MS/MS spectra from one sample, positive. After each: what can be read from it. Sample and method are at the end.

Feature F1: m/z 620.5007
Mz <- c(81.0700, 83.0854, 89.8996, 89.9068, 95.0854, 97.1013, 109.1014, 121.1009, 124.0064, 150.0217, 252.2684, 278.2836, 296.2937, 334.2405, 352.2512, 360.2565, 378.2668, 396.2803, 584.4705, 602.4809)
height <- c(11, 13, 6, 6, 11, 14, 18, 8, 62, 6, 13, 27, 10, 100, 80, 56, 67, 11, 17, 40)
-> Fragments with one fitting formula: 121.1009 C9H13+, 109.1014 C8H13+, 97.1013 C7H13+, 95.0854 C7H11+, 83.0854 C6H11+, 81.0700 C6H9+. tR 588 s.

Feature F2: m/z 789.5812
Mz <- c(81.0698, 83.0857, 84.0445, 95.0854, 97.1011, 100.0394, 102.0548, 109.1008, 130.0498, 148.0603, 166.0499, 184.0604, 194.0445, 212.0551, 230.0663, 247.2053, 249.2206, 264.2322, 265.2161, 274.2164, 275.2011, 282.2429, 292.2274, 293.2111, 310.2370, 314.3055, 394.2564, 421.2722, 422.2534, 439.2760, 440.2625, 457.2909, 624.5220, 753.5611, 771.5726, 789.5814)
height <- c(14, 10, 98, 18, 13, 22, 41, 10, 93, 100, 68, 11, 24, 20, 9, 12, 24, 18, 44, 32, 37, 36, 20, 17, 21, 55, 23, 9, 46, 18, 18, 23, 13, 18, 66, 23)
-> Precursor loses 2 H2O to 753.5611. Fragments with one fitting formula: 148.0603 C5H10NO4+, 130.0498 C5H8NO3+, 109.1008 C8H13+, 102.0548 C4H8NO2+, 100.0394 C4H6NO2+, 97.1011 C7H13+, 95.0854 C7H11+, 84.0445 C4H6NO+, 83.0857 C6H11+, 81.0698 C6H9+. tR 578 s.

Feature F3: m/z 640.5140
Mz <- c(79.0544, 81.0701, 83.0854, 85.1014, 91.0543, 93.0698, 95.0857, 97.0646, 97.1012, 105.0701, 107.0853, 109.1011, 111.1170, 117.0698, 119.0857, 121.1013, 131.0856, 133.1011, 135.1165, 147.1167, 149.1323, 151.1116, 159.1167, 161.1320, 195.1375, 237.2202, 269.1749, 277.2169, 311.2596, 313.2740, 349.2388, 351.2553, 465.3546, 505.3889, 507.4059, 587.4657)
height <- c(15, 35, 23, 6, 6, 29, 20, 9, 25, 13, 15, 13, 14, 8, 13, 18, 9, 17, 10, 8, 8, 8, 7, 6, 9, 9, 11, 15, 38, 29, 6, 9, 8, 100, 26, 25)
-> Ion formula probably C37H70NO7+. (p = 0.53). tR 586 s.
Fragment ions: m/z 587.4657 C37H63O5+ loss of 2 H2O + NH3 | m/z 507.4059 C31H55O5+ loss of C6H15NO2 | m/z 313.2740 C19H37O3+ | m/z 311.2596 C22H33N+• | m/z 277.2169 C18H29O2+ | m/z 269.1749 C15H25O4+ | m/z 237.2202 C16H29O+ | m/z 195.1375 C12H19O2+ | m/z 161.1320 C12H17+ | m/z 159.1167 C12H15+ | m/z 151.1116 C10H15O+ | m/z 149.1323 C11H17+ | m/z 147.1167 C11H15+ | m/z 135.1165 C10H15+ | m/z 133.1011 C10H13+ | m/z 131.0856 C10H11+ | m/z 121.1013 C9H13+ | m/z 119.0857 C9H11+ | m/z 117.0698 C9H9+ | m/z 111.1170 C8H15+ | m/z 109.1011 C8H13+ | m/z 107.0853 C8H11+ | m/z 105.0701 C8H9+ | m/z 97.1012 C7H13+ | m/z 97.0646 C6H9O+ | m/z 95.0857 C7H11+ | m/z 93.0698 C7H9+ | m/z 91.0543 C7H7+ | m/z 85.1014 C6H13+ | m/z 83.0854 C6H11+ | m/z 81.0701 C6H9+ | m/z 79.0544 C6H7+

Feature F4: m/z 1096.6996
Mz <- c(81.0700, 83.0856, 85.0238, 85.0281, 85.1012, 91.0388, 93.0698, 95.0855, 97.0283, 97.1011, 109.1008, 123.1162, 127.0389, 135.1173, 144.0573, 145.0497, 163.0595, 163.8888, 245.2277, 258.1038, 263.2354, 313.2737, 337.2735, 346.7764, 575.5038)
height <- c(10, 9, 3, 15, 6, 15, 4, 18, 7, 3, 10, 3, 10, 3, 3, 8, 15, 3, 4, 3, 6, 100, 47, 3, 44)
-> Fragments with one fitting formula: 145.0497 C6H9O4+, 127.0389 C6H7O3+, 109.1008 C8H13+, 97.0283 C5H5O2+, 95.0855 C7H11+, 91.0388 C3H7O3+, 85.1012 C6H13+, 85.0281 C4H5O2+, 83.0856 C6H11+, 81.0700 C6H9+. tR 583 s.

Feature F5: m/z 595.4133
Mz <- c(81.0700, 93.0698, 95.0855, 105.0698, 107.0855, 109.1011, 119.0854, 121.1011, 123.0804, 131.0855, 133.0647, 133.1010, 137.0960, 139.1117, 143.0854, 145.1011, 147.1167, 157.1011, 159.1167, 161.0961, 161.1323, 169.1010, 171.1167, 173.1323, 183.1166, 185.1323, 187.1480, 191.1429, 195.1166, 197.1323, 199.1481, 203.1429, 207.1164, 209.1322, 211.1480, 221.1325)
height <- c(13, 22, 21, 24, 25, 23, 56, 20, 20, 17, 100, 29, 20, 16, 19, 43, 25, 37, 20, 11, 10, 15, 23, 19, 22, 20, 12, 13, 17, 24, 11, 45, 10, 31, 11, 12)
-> Ion formula probably C41H55O3+. (p = 0.58). tR 596 s.
Fragment ions: m/z 221.1325 C17H17+ | m/z 211.1480 C16H19+ | m/z 209.1322 C16H17+ | m/z 207.1164 C16H15+ | m/z 203.1429 C14H19O+ | m/z 199.1481 C15H19+ | m/z 197.1323 C15H17+ | m/z 195.1166 C15H15+ | m/z 191.1429 C13H19O+ | m/z 187.1480 C14H19+ | m/z 185.1323 C14H17+ | m/z 183.1166 C14H15+ | m/z 173.1323 C13H17+ | m/z 171.1167 C13H15+ | m/z 169.1010 C13H13+ | m/z 161.1323 C12H17+ | m/z 161.0961 C11H13O+ | m/z 159.1167 C12H15+ | m/z 157.1011 C12H13+ | m/z 147.1167 C11H15+ | m/z 145.1011 C11H13+ | m/z 143.0854 C11H11+ | m/z 139.1117 C9H15O+ | m/z 137.0960 C9H13O+ | m/z 133.1010 C10H13+ | m/z 133.0647 C9H9O+ | m/z 131.0855 C10H11+ | m/z 123.0804 C8H11O+ | m/z 121.1011 C9H13+ | m/z 119.0854 C9H11+ | m/z 109.1011 C8H13+ | m/z 107.0855 C8H11+ | m/z 105.0698 C8H9+ | m/z 95.0855 C7H11+ | m/z 93.0698 C7H9+ | m/z 81.0700 C6H9+

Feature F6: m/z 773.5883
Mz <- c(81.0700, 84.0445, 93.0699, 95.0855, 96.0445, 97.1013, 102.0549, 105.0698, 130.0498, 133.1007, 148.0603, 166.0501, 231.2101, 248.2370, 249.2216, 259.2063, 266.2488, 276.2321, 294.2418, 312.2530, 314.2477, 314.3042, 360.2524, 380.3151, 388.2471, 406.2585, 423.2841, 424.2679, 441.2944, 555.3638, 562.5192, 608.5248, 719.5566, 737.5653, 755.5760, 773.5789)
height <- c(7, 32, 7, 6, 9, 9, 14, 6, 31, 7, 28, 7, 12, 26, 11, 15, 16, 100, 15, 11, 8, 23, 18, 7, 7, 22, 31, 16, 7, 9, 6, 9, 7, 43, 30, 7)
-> Precursor loses H2O to 755.5760, 2 H2O to 737.5653. Fragments with one fitting formula: 148.0603 C5H10NO4+, 133.1007 C10H13+, 130.0498 C5H8NO3+, 105.0698 C8H9+, 102.0549 C4H8NO2+, 97.1013 C7H13+, 96.0445 C5H6NO+, 95.0855 C7H11+, 93.0699 C7H9+, 84.0445 C4H6NO+, 81.0700 C6H9+. tR 591 s.

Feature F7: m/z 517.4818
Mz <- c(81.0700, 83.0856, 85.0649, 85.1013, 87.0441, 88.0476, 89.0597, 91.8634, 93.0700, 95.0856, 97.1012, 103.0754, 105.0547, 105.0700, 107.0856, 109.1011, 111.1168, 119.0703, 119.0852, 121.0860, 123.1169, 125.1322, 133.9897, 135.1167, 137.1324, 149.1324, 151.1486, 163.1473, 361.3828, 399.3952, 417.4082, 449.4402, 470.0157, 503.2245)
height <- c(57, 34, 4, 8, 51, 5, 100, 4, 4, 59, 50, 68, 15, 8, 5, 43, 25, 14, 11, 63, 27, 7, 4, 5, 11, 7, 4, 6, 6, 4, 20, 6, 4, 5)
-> Candidate ion formulas, none certain: C31H65O5+ (100% of fragment height). If right, neutral C31H64O5, [M+H]+. If C31H65O5+: main product ions: 417.4082 C29H53O+, 163.1473 C12H19+, 151.1486 C11H19+, 149.1324 C11H17+, 137.1324 C10H17+, 135.1167 C10H15+, 125.1322 C9H17+, 123.1169 C9H15+, 121.0860 C5H13O3+, 119.0852 C9H11+, 119.0703 C5H11O3+, 111.1168 C8H15+, 109.1011 C8H13+, 107.0856 C8H11+, 105.0700 C8H9+, 105.0547 C4H9O3+, 103.0754 C5H11O2+, 97.1012 C7H13+, 95.0856 C7H11+, 87.0441 C4H7O2+, 85.1013 C6H13+, 85.0649 C5H9O+, 83.0856 C6H11+, 81.0700 C6H9+. tR 591 s.

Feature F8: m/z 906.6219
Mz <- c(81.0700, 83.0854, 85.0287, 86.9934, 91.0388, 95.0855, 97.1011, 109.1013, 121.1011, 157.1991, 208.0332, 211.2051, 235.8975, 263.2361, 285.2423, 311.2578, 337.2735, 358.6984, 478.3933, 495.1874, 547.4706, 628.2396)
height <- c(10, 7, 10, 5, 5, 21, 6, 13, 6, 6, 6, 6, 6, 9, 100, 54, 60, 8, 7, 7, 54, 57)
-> Fragments with one fitting formula: 121.1011 C9H13+, 109.1013 C8H13+, 97.1011 C7H13+, 95.0855 C7H11+, 91.0388 C3H7O3+, 85.0287 C4H5O2+, 83.0854 C6H11+, 81.0700 C6H9+. tR 579 s.

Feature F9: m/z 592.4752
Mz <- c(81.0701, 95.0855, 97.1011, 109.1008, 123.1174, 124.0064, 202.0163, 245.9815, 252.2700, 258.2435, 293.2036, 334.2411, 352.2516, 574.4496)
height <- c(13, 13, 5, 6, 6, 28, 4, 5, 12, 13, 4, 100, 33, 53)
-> Fragments with one fitting formula: 109.1008 C8H13+, 97.1011 C7H13+, 95.0855 C7H11+, 81.0701 C6H9+. tR 584 s.

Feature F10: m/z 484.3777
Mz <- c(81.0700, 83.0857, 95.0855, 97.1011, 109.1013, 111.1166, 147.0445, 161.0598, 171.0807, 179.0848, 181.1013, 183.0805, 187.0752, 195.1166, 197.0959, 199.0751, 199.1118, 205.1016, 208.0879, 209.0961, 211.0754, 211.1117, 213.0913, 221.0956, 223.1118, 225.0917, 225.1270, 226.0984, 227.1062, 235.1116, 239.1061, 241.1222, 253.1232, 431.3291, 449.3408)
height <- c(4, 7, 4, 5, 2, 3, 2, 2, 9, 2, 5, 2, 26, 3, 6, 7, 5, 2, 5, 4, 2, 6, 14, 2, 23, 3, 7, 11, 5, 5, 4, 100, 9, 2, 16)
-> Ion C31H50NO3+, likely [M+NH4]+ of C31H46O3; structure open. Class: Prenol lipids. (p = 0.88). tR 589 s.
Fragment ions: m/z 449.3408 C31H45O2+ loss of H2O + NH3 | m/z 241.1222 C16H17O2+ | m/z 235.1116 C17H15O+ | m/z 227.1062 C15H15O2+ | m/z 226.0984 C15H14O2+• | m/z 225.1270 C16H17O+ | m/z 223.1118 C16H15O+ | m/z 213.0913 C14H13O2+ | m/z 211.1117 C15H15O+ | m/z 209.0961 C15H13O+ | m/z 199.1118 C14H15O+ | m/z 199.0751 C13H11O2+ | m/z 197.0959 C14H13O+ | m/z 187.0752 C12H11O2+ | m/z 181.1013 C14H13+ | m/z 171.0807 C12H11O+ | m/z 97.1011 C7H13+ | m/z 83.0857 C6H11+ | m/z 81.0700 C6H9+
Candidates for C31H46O3 [M+NH4]+, with the chance of each: omega-hydroxyphylloquinone, CC(=CCC1=C(C)C(=O)c2ccccc2C1=O)CCCC(C)CCCC(C)CCCC(C)CO: 11% | Phytonadione epoxide, (E,2S,3R)-, CC(=CCC12OC1(C)C(=O)c1ccccc1C2=O)CCCC(C)CCCC(C)CCCC(C)C: 11% | CC(=CCC1=C(C)C(=O)c2ccccc2C1=O)CC(O)CC(C)CCCC(C)CCCC(C)C: 4% | CC1=C(CC2OC2(C)CCCC(C)CCCC(C)CCCC(C)C)C(=O)c2ccccc2C1=O: 3% | none of these: 71%

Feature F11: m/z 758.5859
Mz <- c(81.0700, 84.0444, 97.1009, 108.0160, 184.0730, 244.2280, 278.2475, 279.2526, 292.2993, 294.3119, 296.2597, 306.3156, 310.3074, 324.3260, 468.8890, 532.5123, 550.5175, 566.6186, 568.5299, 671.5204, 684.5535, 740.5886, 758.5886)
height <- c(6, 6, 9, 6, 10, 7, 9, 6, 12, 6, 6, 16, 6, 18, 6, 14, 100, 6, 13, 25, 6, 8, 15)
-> Fragments with one fitting formula: 97.1009 C7H13+, 84.0444 C4H6NO+, 81.0700 C6H9+. tR 581 s.

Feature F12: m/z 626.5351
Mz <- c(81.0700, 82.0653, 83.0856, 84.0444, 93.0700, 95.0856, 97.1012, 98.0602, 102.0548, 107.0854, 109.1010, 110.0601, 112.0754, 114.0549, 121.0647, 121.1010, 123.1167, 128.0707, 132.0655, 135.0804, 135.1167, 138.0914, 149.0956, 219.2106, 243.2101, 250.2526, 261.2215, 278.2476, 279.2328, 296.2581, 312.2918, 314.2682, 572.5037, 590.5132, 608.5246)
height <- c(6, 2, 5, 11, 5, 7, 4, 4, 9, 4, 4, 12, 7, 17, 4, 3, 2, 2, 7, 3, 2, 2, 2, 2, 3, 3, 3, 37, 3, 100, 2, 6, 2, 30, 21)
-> Tentatively the lipid Cer 37:2;O5 (C37H71NO6, [M+H]+). (p = 0.54). tR 594 s.
Fragment ions: m/z 608.5246 C37H70NO5+ loss of H2O | m/z 590.5132 C37H68NO4+ loss of 2 H2O | m/z 314.2682 C18H36NO3+ | m/z 296.2581 C18H34NO2+ | m/z 278.2476 C18H32NO+ | m/z 132.0655 C5H10NO3+ | m/z 114.0549 C5H8NO2+ | m/z 112.0754 C6H10NO+ | m/z 110.0601 C6H8NO+ | m/z 107.0854 C8H11+ | m/z 102.0548 C4H8NO2+ | m/z 98.0602 C5H8NO+ | m/z 97.1012 C7H13+ | m/z 95.0856 C7H11+ | m/z 93.0700 C7H9+ | m/z 84.0444 C4H6NO+ | m/z 83.0856 C6H11+ | m/z 81.0700 C6H9+

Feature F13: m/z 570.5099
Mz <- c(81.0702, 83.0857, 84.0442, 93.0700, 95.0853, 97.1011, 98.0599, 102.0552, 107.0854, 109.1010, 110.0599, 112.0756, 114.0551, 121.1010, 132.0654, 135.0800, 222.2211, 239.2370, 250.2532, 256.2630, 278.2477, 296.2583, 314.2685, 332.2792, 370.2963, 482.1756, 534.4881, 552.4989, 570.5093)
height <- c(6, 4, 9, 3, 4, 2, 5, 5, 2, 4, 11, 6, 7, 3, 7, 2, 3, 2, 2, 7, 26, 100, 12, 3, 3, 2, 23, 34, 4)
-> Tentatively the lipid Cer 34:1;O4 (C34H67NO5, [M+H]+). (p = 0.82). tR 582 s.
Fragment ions: m/z 570.5093 C34H68NO5+ (precursor) | m/z 552.4989 C34H66NO4+ loss of H2O | m/z 534.4881 C34H64NO3+ loss of 2 H2O | m/z 314.2685 C18H36NO3+ | m/z 296.2583 C18H34NO2+ | m/z 278.2477 C18H32NO+ | m/z 256.2630 C16H34NO+ | m/z 132.0654 C5H10NO3+ | m/z 114.0551 C5H8NO2+ | m/z 112.0756 C6H10NO+ | m/z 110.0599 C6H8NO+ | m/z 109.1010 C8H13+ | m/z 102.0552 C4H8NO2+ | m/z 98.0599 C5H8NO+ | m/z 95.0853 C7H11+ | m/z 84.0442 C4H6NO+ | m/z 83.0857 C6H11+ | m/z 81.0702 C6H9+

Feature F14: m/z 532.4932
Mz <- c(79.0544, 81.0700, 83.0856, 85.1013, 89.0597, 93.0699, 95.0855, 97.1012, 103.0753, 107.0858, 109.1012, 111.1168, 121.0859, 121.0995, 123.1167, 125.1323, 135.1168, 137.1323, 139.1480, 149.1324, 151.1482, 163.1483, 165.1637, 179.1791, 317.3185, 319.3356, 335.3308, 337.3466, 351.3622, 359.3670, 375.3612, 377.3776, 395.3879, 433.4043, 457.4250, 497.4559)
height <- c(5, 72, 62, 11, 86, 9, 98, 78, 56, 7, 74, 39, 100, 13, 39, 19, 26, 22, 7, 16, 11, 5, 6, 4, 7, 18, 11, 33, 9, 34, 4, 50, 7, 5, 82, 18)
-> Precursor loses H2O + NH3 to 497.4559. Candidate ion formulas, none certain: C31H66NO5+ (83% of fragment height). If right, neutral C31H62O5, [M+NH4]+. If C31H66NO5+: fragments: 497.4559 C31H61O4+, 457.4250 C28H57O4+, 433.4043 C29H53O2+, 179.1791 C13H23+, 165.1637 C12H21+, 163.1483 C12H19+, 151.1482 C11H19+, 149.1324 C11H17+, 139.1480 C10H19+, 137.1323 C10H17+, 135.1168 C10H15+, 125.1323 C9H17+, 123.1167 C9H15+, 121.0859 C5H13O3+, 111.1168 C8H15+, 109.1012 C8H13+, 107.0858 C8H11+, 103.0753 C5H11O2+, 97.1012 C7H13+, 95.0855 C7H11+, 93.0699 C7H9+, 85.1013 C6H13+, 83.0856 C6H11+, 81.0700 C6H9+, 79.0544 C6H7+. tR 602 s.

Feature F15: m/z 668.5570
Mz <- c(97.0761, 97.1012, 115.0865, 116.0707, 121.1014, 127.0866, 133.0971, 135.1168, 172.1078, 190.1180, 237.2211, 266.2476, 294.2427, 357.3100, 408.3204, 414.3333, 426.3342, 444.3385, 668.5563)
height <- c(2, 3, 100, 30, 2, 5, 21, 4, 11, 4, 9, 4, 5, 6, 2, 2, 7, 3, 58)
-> Fragments with one fitting formula: 172.1078 C7H14N3O2+, 133.0971 C5H13N2O2+, 116.0707 C5H10NO2+, 115.0865 C5H11N2O+. Candidate ion formulas, none certain: C38H74N3O6+ (97% of fragment height). tR 591 s.

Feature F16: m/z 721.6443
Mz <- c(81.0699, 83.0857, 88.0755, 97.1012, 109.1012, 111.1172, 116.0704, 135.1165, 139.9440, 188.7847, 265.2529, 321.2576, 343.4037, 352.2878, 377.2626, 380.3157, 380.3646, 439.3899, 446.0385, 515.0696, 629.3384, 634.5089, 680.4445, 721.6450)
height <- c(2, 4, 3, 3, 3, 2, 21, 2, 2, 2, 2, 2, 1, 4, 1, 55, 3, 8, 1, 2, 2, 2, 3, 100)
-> Fragments with one fitting formula: 116.0704 C5H10NO2+, 97.1012 C7H13+, 88.0755 C4H10NO+, 83.0857 C6H11+. Candidate ion formulas, none certain: C44H85N2O5+ (80% of fragment height). tR 574 s.

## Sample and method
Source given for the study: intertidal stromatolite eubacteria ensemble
Mass spectrometer: Q Exactive
Study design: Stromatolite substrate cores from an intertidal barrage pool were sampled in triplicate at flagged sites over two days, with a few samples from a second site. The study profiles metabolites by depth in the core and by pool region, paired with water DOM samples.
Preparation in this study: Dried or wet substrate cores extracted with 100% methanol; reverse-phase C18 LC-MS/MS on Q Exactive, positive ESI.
Sample: extract: methanol (100%); setting: Lower of pool; method: C18 reverse phase, positive ESI, Q Exactive; material: stromatolite substrate core; core depth: top; time: day 2
Project: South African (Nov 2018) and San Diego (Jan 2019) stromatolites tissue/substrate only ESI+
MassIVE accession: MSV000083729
